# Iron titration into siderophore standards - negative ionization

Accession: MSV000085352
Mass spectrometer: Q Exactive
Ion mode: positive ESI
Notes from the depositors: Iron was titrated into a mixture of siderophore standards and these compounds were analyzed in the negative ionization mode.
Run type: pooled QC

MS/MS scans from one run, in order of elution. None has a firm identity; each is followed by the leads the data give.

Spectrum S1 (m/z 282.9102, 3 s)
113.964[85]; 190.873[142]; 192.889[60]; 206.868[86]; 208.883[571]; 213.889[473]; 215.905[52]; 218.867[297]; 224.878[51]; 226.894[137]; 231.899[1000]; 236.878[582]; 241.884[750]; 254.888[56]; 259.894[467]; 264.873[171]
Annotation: Likely inorganic or metal-containing ion.

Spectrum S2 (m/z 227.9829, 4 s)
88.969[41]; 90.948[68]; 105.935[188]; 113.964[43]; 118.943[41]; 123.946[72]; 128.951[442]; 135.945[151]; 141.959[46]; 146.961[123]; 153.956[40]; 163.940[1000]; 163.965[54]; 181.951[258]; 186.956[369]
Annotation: Likely inorganic or metal-containing ion.

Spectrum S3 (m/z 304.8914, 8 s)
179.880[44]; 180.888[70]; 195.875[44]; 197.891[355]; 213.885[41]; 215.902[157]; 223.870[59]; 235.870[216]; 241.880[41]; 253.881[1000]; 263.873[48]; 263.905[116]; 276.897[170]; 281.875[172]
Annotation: Likely inorganic or metal-containing ion.

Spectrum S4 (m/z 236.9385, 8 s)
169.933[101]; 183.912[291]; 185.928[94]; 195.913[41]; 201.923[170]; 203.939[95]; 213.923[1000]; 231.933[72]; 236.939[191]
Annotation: Likely inorganic or metal-containing ion.

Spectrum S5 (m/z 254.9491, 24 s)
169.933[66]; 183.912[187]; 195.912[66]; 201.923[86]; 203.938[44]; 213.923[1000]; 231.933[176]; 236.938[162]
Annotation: Likely inorganic or metal-containing ion.

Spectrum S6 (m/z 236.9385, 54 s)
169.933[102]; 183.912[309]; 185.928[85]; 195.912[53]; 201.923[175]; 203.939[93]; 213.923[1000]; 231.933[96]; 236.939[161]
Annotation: Likely inorganic or metal-containing ion.

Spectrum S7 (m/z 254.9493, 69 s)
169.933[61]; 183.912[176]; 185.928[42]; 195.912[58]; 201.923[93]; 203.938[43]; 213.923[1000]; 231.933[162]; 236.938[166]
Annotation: Likely inorganic or metal-containing ion.

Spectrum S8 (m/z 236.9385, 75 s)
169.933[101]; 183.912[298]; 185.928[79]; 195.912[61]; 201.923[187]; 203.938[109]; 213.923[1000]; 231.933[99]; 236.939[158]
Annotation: Likely inorganic or metal-containing ion.

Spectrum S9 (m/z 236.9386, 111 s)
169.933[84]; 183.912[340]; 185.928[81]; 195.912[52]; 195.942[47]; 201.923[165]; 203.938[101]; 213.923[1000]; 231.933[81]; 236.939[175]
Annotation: Likely inorganic or metal-containing ion.

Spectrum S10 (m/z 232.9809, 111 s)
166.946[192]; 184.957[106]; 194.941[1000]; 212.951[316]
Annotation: Likely inorganic or metal-containing ion.

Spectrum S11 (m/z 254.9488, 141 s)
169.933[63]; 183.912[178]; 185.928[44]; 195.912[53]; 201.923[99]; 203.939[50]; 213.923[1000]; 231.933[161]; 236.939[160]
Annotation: Likely inorganic or metal-containing ion.

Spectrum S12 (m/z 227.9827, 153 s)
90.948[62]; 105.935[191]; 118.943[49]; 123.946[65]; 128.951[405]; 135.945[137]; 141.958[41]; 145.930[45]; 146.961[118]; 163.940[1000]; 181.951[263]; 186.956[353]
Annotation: Likely inorganic or metal-containing ion.

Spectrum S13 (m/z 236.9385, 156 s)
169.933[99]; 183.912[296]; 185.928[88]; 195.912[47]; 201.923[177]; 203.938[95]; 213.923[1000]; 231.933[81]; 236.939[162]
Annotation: Likely inorganic or metal-containing ion.

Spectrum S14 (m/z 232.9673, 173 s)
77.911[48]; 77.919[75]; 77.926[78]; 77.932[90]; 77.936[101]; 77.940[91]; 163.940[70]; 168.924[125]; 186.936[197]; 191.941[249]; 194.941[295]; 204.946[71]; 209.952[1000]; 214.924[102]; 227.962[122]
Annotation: Likely inorganic or metal-containing ion.

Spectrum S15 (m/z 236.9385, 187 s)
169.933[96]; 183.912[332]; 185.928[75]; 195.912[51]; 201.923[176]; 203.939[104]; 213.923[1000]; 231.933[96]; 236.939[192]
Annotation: Likely inorganic or metal-containing ion.

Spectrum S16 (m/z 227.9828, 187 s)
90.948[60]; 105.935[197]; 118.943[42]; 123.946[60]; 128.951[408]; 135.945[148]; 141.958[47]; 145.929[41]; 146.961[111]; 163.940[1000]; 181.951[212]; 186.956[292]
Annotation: Likely inorganic or metal-containing ion.
